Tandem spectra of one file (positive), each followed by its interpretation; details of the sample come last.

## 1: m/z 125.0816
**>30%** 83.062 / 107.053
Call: Tentative composition C5H9N4+. This scan alone may not settle the call. RT = 9.9 min

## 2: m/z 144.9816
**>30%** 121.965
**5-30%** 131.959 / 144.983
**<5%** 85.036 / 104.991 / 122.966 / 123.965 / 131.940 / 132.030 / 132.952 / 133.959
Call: Reads as inorganic or metal-containing ion. RT = 10.0 min

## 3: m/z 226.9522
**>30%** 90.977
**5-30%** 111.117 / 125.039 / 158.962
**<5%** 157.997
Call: Reads as inorganic or metal-containing ion. RT = 10.0 min
